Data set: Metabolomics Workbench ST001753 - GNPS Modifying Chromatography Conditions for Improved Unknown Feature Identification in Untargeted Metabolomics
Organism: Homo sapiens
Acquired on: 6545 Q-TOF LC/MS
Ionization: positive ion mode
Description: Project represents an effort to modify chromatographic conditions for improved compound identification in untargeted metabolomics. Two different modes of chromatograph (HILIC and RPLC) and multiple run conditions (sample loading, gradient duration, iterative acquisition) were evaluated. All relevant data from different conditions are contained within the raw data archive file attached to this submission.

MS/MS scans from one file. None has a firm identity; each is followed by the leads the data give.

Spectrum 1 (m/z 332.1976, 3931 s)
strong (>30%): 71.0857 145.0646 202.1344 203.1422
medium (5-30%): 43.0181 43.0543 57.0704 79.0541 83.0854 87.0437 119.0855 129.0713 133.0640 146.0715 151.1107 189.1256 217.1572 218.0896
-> Fragments with one fitting formula: 146.0715 C8H8N3+, 119.0855 C9H11+, 87.0437 C4H7O2+, 83.0854 C6H11+, 79.0541 C6H7+, 71.0857 C5H11+, 43.0543 C3H7+, 43.0181 C2H3O+. Formula candidates: C18H26N3O3+ 0.08.

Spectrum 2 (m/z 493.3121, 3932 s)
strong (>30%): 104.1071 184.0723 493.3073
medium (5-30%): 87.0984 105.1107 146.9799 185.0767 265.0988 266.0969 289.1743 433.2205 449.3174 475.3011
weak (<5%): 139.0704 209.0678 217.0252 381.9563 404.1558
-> Mass differences fit H2O to 475.3011. Fragments with one fitting formula: 104.1071 C5H14NO+. Often a marker: 104.1071 (choline); isomers are possible.

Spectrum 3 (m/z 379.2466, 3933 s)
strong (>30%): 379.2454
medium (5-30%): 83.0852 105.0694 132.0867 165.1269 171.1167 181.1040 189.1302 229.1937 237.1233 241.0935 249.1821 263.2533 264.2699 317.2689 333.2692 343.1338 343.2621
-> Fragments with one fitting formula: 171.1167 C13H15+, 165.1269 C11H17O+, 105.0694 C8H9+, 83.0852 C6H11+.

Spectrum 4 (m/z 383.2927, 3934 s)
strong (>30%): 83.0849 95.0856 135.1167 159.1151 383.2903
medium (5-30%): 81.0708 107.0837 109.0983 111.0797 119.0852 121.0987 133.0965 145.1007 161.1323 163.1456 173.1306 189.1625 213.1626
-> Fragments with one fitting formula: 161.1323 C12H17+, 145.1007 C11H13+, 135.1167 C10H15+, 133.0965 C5H13N2O2+, 119.0852 C9H11+, 95.0856 C7H11+, 83.0849 C6H11+.

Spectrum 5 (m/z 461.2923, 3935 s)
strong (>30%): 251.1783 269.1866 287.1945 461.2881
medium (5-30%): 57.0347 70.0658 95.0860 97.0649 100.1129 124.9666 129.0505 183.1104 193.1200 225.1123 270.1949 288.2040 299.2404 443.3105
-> Fragments with one fitting formula: 97.0649 C6H9O+.

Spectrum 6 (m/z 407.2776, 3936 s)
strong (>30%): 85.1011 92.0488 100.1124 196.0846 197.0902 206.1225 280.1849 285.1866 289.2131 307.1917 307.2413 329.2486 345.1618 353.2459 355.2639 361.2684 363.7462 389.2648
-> Mass differences fit 3 H2O to 353.2459. Fragments with one fitting formula: 100.1124 C6H14N+, 85.1011 C6H13+.

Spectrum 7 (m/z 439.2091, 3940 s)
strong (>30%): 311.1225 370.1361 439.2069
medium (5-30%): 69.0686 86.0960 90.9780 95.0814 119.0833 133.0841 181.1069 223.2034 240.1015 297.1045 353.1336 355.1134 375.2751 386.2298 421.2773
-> Fragments with one fitting formula: 86.0960 C5H12N+. Often a marker: 86.0960 (leucine or isoleucine immonium); isomers are possible.

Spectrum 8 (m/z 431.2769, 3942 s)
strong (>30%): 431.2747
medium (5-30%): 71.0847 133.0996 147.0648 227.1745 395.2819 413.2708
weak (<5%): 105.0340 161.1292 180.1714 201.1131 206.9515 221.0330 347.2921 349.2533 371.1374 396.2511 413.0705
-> Fragments with one fitting formula: 147.0648 C6H11O4+.

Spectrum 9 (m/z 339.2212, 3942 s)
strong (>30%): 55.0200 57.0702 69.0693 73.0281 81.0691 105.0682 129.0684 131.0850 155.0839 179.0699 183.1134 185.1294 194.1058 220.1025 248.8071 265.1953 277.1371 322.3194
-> Fragments with one fitting formula: 131.0850 C10H11+, 73.0281 C3H5O2+, 57.0702 C4H9+.

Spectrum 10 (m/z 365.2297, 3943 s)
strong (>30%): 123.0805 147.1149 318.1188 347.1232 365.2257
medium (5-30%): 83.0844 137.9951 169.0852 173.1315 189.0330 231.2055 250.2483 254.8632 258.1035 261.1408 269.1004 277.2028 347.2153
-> Fragments with one fitting formula: 123.0805 C8H11O+.

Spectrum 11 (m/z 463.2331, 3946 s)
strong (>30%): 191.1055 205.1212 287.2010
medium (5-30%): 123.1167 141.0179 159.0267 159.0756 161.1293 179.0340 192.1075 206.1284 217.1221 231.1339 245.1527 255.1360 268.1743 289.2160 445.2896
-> Mass differences fit C6H8O6 to 287.2010. Fragments with one fitting formula: 141.0179 C6H5O4+, 123.1167 C9H15+.

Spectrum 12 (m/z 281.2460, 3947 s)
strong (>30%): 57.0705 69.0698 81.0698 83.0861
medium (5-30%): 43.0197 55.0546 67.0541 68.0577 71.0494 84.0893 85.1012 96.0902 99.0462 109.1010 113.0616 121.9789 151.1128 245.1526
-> Fragments with one fitting formula: 109.1010 C8H13+, 85.1012 C6H13+, 81.0698 C6H9+, 71.0494 C4H7O+, 69.0698 C5H9+, 67.0541 C5H7+, 55.0546 C4H7+.

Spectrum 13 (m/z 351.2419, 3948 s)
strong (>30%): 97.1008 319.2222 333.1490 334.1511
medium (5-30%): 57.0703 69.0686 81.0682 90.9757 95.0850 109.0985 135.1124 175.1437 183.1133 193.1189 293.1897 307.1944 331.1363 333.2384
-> Fragments with one fitting formula: 135.1124 C5H15N2O2+, 97.1008 C7H13+, 95.0850 C7H11+, 57.0703 C4H9+.

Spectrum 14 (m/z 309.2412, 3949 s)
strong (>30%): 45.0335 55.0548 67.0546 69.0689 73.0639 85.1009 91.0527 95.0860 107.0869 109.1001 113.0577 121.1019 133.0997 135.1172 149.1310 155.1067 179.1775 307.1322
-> Fragments with one fitting formula: 155.1067 C9H15O2+, 85.1009 C6H13+, 67.0546 C5H7+, 45.0335 C2H5O+.

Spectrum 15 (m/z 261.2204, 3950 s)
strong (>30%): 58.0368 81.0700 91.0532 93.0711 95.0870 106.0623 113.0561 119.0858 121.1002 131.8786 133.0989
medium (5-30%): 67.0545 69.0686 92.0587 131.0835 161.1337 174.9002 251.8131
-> Fragments with one fitting formula: 119.0858 C9H11+, 81.0700 C6H9+, 67.0545 C5H7+.
